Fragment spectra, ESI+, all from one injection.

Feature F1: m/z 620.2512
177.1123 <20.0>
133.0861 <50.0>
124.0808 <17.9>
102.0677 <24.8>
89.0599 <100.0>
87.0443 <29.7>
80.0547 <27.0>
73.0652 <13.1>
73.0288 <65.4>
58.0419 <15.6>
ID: Fragments with one fitting formula: 133.0861 C6H13O3+, 89.0599 C4H9O2+, 87.0443 C4H7O2+, 73.0652 C4H9O+, 73.0288 C3H5O2+. No confident formula. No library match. RT 3.8 min.

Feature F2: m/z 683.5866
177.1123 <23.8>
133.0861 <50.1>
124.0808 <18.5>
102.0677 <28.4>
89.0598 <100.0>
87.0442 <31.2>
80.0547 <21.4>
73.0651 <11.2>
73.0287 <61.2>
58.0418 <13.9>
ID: Fragments with one fitting formula: 133.0861 C6H13O3+, 89.0598 C4H9O2+, 87.0442 C4H7O2+, 73.0651 C4H9O+, 73.0287 C3H5O2+. No confident formula. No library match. RT 3.7 min.

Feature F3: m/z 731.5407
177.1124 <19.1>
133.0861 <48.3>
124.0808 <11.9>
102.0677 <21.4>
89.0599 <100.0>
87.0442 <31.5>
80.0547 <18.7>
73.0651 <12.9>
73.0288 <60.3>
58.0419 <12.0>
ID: Fragments with one fitting formula: 133.0861 C6H13O3+, 89.0599 C4H9O2+, 87.0442 C4H7O2+, 73.0651 C4H9O+, 73.0288 C3H5O2+. No confident formula. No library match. RT 3.8 min.

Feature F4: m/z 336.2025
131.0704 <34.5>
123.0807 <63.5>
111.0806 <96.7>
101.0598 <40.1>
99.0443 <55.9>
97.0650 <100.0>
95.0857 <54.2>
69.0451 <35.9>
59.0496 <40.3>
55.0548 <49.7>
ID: Ion formula probably C15H30NO7+. Another ion of the same compound would help confirm this. Estimated probability 0.82. RT 3.6 min.
Peak formulas, by exact mass: 131.0704 = C6H11O3+; 111.0806 = C7H11O+; 101.0598 = C5H9O2+; 99.0443 = C5H7O2+; 97.0650 = C6H9O+; 95.0857 = C7H11+; 59.0496 = C3H7O+; 55.0548 = C4H7+

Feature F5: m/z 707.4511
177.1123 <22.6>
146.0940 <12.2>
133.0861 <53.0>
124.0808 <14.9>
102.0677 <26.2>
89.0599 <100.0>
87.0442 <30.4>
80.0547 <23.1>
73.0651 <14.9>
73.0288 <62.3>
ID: Fragments with one fitting formula: 133.0861 C6H13O3+, 89.0599 C4H9O2+, 87.0442 C4H7O2+, 73.0651 C4H9O+, 73.0288 C3H5O2+. No confident formula. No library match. RT 3.8 min.

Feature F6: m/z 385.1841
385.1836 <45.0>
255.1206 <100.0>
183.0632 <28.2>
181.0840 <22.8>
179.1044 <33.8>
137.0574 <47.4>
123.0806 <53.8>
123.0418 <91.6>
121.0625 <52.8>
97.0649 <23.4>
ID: C17H30NaO8+; most likely C17H30O8 as [M+Na]+. No structure assigned. Another ion of the same compound would help confirm this. Estimated probability 0.79. RT 3.8 min.
Peak formulas, by exact mass: 385.1836 = precursor; 255.1206 = C11H20NaO5+; 183.0632 = C7H12NaO4+; 181.0840 = C8H14NaO3+; 179.1044 = C9H16NaO2+; 137.0574 = C6H10NaO2+; 123.0418 = C5H8NaO2+; 121.0625 = C6H10NaO+; 97.0649 = C6H9O+

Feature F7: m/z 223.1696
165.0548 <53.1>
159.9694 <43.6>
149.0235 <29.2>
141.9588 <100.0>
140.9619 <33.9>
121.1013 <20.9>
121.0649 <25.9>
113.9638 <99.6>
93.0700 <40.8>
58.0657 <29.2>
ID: Ion formula probably C14H23O2+. Much of the strong signal is not assigned to this ion. RT 3.8 min.

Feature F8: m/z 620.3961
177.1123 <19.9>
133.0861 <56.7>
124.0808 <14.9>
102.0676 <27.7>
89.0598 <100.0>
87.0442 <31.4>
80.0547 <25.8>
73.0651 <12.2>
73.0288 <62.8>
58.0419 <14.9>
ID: Fragments with one fitting formula: 133.0861 C6H13O3+, 89.0598 C4H9O2+, 87.0442 C4H7O2+, 73.0651 C4H9O+, 73.0288 C3H5O2+. No confident formula. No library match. RT 3.7 min.

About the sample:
Acquired on: Q Exactive
Study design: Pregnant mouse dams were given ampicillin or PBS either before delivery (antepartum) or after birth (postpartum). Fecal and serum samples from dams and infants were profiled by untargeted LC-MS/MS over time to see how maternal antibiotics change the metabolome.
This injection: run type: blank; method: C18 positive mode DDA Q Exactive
Dataset: Maternal Infant Mouse Antibiotics
MassIVE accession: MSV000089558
